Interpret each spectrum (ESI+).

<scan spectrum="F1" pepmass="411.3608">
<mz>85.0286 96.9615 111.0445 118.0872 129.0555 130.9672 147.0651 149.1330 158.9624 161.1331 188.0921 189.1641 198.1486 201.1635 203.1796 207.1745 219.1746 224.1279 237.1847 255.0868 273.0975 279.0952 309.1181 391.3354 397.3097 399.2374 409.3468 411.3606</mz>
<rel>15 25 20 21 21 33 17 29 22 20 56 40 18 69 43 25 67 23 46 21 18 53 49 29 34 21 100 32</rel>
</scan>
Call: Tentative composition C29H47O+. This spectrum alone may not be enough to confirm it. Much of the strong signal is not assigned to this ion.

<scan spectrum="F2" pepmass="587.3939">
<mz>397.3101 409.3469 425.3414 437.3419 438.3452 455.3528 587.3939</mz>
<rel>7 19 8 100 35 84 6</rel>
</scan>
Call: Tentative composition C35H55O7+. Confidence 0.74.
Peaks: 397.3101 C27H41O2+; 409.3469 C29H45O+; 425.3414 C29H45O2+; 437.3419 C30H45O2+; 455.3528 C30H47O3+; 587.3939 C35H55O7+ precursor

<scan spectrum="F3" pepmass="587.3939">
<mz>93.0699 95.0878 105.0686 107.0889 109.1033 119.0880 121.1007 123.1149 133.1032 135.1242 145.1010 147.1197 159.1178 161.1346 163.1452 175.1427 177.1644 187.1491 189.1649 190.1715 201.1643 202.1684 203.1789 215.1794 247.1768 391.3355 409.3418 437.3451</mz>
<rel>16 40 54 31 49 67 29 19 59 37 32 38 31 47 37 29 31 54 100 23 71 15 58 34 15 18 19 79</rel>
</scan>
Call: Tentative composition C35H55O7+. A better scan would help confirm this.

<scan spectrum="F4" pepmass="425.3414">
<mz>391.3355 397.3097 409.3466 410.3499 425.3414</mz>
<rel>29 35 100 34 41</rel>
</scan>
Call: Tentative composition C29H45O2+.

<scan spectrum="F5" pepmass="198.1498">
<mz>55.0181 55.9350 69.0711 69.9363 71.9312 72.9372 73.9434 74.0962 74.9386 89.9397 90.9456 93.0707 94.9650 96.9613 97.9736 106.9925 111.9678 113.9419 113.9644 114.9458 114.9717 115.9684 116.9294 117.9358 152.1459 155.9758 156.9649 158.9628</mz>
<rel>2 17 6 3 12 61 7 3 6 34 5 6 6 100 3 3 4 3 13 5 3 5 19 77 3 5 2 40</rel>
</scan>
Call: Tentative composition C11H20NO2+. Much of the strong signal is not assigned to this ion.

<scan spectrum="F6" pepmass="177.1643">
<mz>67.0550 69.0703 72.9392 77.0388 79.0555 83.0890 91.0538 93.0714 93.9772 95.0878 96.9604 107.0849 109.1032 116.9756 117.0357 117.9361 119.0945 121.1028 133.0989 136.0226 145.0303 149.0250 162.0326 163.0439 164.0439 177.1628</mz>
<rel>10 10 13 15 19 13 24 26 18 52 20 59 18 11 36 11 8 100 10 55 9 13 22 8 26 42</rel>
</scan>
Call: The ion is C13H21+. Much of the strong signal is not assigned to this ion.

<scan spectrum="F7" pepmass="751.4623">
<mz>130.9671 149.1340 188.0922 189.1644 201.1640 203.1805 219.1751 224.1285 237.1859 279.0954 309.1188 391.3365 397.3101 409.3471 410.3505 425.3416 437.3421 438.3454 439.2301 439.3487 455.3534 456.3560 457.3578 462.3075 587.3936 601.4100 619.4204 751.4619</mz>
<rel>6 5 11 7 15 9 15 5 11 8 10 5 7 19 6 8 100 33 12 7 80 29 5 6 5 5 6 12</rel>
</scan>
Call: [M+H]+ of C41H66O12; probably alpha-Hederin, CC1OC(OC2C(OC3CCC4(C)C(CCC5(C)C4CC=C4C6CC(C)(C)CCC6(C(=O)O)CCC45C)C3(C)CO)OCC(O)C2O)C(O)C(O)C1O or a near isomer. Class: Prenol lipids. Confidence 0.85.
Peaks: 149.1340 C11H17+; 189.1644 C14H21+; 201.1640 C15H21+; 203.1805 C15H23+; 219.1751 C15H23O+; 237.1859 C15H25O2+; 309.1188 C12H21O9+; 391.3365 C29H43+; 397.3101 C27H41O2+; 409.3471 C29H45O+; 425.3416 C29H45O2+; 437.3421 C30H45O2+; 455.3534 C30H47O3+; 587.3936 C35H55O7+; 601.4100 C36H57O7+; 619.4204 C36H59O8+; 751.4619 C41H67O12+ precursor

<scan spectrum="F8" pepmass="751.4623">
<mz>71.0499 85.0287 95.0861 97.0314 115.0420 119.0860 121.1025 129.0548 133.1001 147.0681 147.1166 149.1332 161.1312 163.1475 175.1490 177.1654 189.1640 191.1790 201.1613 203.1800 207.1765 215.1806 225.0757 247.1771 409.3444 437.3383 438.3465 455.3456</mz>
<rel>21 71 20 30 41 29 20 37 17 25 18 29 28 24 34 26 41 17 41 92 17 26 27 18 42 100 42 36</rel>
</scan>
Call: The ion is C41H67O12+. Confidence 1.00.
Peaks: 71.0499 C4H7O+; 85.0287 C4H5O2+; 95.0861 C7H11+; 119.0860 C9H11+; 121.1025 C9H13+; 129.0548 C6H9O3+; 147.1166 C11H15+; 149.1332 C11H17+; 175.1490 C13H19+; 177.1654 C13H21+; 189.1640 C14H21+; 203.1800 C15H23+; 207.1765 C14H23O+; 215.1806 C16H23+; 225.0757 C11H13O5+

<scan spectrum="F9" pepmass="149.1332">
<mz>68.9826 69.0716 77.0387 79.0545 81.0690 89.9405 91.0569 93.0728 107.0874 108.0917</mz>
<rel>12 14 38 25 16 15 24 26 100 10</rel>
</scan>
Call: Tentative composition C11H17+. This spectrum alone may not be enough to confirm it. Much of the strong signal is not assigned to this ion.

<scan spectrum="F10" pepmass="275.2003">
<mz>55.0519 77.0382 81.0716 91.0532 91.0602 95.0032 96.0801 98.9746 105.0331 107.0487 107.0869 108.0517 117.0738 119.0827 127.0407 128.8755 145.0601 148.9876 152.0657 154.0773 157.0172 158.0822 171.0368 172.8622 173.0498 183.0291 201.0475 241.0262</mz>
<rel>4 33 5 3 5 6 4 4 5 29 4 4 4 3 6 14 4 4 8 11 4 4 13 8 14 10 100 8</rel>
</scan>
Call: Tentative composition C18H27O2+. Much of the strong signal is not assigned to this ion.

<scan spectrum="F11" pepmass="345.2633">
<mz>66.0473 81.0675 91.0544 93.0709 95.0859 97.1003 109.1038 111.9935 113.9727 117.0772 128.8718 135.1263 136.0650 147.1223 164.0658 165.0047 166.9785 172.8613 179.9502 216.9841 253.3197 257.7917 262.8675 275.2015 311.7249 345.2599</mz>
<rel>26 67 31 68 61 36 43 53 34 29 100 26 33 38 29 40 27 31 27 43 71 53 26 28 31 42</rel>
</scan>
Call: Tentative composition C19H37O5+. Much of the strong signal is not assigned to this ion.

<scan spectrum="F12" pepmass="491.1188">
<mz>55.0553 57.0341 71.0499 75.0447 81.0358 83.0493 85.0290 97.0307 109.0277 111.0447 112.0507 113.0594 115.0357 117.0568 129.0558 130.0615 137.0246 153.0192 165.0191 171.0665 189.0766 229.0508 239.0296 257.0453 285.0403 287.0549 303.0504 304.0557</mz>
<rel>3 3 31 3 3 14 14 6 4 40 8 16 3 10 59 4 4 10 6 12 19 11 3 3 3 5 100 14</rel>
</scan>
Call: Tentatively CC(=O)OC1C(C)OC(Oc2c(-c3ccc(O)c(O)c3)oc3cc(O)cc(O)c3c2=O)C(O)C1O or a related isomer (C23H22O12, [M+H]+). Confidence 0.52.
Peaks: 71.0499 C4H7O+; 83.0493 C5H7O+; 85.0290 C4H5O2+; 111.0447 C6H7O2+; 113.0594 C6H9O2+; 129.0558 C6H9O3+; 153.0192 C7H5O4+; 165.0191 C8H5O4+; 171.0665 C8H11O4+; 189.0766 C8H13O5+; 229.0508 C13H9O4+; 287.0549 C15H11O6+; 303.0504 C15H11O7+
Possible structures for C23H22O12 [M+H]+ (probability): CC(=O)OC1C(C)OC(Oc2c(-c3ccc(O)c(O)c3)oc3cc(O)cc(O)c3c2=O)C(O)C1O: 0.35; none of these: 0.65

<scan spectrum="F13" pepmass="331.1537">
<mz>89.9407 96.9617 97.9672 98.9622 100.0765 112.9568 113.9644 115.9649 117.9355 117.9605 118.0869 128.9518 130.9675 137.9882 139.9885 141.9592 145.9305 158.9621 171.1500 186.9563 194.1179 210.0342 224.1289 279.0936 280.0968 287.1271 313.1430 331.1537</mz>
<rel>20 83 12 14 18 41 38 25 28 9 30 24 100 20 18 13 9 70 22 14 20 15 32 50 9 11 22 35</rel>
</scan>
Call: The ion is C19H23O5+. A better scan would help confirm this. Much of the strong signal is not assigned to this ion.

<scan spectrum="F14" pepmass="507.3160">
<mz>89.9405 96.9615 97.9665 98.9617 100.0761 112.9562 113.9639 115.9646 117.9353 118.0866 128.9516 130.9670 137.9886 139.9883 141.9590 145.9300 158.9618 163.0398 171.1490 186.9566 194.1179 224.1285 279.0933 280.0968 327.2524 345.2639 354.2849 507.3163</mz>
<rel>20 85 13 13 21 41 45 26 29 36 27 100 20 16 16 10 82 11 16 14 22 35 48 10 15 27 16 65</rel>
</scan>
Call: Precursor loses C6H10O5 to 345.2639, C6H12O6 to 327.2524. By mass alone: 118.0866 C5H12NO2+.

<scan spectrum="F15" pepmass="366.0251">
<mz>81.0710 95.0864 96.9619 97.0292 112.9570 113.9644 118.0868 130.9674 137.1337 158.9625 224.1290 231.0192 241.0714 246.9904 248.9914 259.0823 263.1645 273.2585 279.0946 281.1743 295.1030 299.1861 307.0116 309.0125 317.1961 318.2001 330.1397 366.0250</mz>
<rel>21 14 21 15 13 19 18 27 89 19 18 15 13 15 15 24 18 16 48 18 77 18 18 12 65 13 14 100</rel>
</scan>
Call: Reads as inorganic or metal-containing ion. A better scan would help confirm this. Confidence 0.78.

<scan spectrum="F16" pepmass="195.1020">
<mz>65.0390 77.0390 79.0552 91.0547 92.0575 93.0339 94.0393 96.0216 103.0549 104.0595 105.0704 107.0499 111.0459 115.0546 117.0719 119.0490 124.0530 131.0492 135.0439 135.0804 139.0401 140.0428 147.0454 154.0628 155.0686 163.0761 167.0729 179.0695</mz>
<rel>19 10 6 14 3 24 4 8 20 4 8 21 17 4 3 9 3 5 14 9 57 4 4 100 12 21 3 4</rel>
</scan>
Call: The ion is C11H15O3+. Confidence 1.00.
Peaks: 65.0390 C5H5+; 77.0390 C6H5+; 79.0552 C6H7+; 91.0547 C7H7+; 93.0339 C6H5O+; 103.0549 C8H7+ (C3H8O3 lost); 105.0704 C8H9+ (C3H6O3 lost); 107.0499 C7H7O+ (C4H8O2 lost); 111.0459 C6H7O2+ (C5H8O lost); 115.0546 C9H7+ (C2H8O3 lost); 119.0490 C8H7O+ (C3H8O2 lost); 131.0492 C9H7O+ (C2H8O2 lost); 135.0439 C8H7O2+ (C3H8O lost); 135.0804 C9H11O+ (C2H4O2 lost); 139.0401 C7H7O3+ (C4H8 lost); 154.0628 C8H10O3+•; 163.0761 C10H11O2+ (CH4O lost)

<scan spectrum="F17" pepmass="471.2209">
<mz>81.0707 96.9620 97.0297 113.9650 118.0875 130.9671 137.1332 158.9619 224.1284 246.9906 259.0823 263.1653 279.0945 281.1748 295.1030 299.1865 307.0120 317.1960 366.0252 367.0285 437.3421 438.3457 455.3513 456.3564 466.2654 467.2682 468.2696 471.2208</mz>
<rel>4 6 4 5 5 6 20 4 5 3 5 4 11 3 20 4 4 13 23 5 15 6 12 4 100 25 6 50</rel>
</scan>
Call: Tentative composition C21H36NaO10+. A better scan would help confirm this. Much of the strong signal is not assigned to this ion.

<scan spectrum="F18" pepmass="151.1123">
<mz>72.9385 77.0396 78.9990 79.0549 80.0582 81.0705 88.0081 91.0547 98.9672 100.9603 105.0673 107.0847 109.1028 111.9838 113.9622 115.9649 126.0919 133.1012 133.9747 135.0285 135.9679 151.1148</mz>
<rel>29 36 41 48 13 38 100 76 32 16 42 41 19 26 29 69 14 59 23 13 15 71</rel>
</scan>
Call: Precursor loses H2O to 133.1012, C2H2O to 109.1028. By mass alone: 109.1028 C8H13+, 91.0547 C7H7+, 81.0705 C6H9+, 79.0549 C6H7+, 77.0396 C6H5+. Possible markers: 91.0547 (benzyl or tropylium).

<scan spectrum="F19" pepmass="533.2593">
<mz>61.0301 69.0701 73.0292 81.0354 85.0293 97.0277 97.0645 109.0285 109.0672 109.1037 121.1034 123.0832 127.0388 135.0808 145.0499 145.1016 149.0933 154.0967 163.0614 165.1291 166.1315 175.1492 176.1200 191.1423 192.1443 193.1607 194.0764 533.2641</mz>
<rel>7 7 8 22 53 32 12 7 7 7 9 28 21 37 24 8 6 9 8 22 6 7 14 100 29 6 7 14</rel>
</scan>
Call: The ion is C25H41O12+.
